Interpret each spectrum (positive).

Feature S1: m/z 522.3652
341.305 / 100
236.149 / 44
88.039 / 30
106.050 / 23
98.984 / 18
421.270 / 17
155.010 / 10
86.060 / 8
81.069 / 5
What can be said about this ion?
Fragments with one fitting formula: 106.050 C3H8NO3+, 88.039 C3H6NO2+, 86.060 C4H8NO+. RT = 812 s

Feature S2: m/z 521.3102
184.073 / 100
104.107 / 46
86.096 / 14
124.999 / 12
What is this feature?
Fragments with one fitting formula: 104.107 C5H14NO+, 86.096 C5H12N+. Commonly read as 104.107 (choline), though other structures fit. RT = 839 s

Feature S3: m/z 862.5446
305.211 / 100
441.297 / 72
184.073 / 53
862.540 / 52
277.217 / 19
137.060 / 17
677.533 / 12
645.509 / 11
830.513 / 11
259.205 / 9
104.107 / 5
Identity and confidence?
Ion formula probably C44H81NO13P+. (p = 0.52). RT = 1170 s.
Assigned peaks: 862.540 precursor; 830.513 C43H77NO12P+ (CH4O lost); 677.533 C41H73O7+; 645.509 C40H69O6+; 305.211 C19H29O3+; 277.217 C18H29O2+; 259.205 C18H27O+; 137.060 C8H9O2+; 104.107 C5H14NO+
Candidates for C44H80NO13P [M+H]+, with the chance of each: CCCCCCCCCCCCCCCCCC(=O)OCC(COP(=O)(O)OCC(N)C(=O)O)OC(=O)CCCCCCC1C(O)CC(=O)C1C=CC(O)CCCCC, p=0.07; CCCCCCCCCCCCCCCCCC(=O)OC(COC(=O)CCCCCCC1C(=O)CC(O)C1C=CC(O)CCCCC)COP(=O)(O)OCC(N)C(=O)O, p=0.05; other, p=0.88

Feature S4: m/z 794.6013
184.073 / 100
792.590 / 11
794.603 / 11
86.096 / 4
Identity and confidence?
Likely formula C46H84NO7P ([M+H]+, ion C46H85NO7P+). Likely class: Glycerophospholipids. (p = 0.90). RT = 1337 s.
Assigned peaks: 794.603 precursor; 86.096 C5H12N+

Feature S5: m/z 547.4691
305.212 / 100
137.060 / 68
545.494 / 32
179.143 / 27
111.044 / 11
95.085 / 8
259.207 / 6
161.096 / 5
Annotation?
Fragments with one fitting formula: 137.060 C8H9O2+, 111.044 C6H7O2+, 95.085 C7H11+. RT = 1412 s

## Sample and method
Species: Orbicella faveolata
MS platform: impact II
Preparation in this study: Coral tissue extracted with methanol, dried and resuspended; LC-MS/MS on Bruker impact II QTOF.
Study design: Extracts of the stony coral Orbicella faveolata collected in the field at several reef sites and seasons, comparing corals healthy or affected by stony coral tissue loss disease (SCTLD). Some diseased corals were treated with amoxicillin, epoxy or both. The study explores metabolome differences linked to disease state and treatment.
Setting: ECA
Health: healthy (SCTLD absent)
Material: coral tissue extract
Time: Fall
Treatment: amoxicillin and epoxy
Dataset: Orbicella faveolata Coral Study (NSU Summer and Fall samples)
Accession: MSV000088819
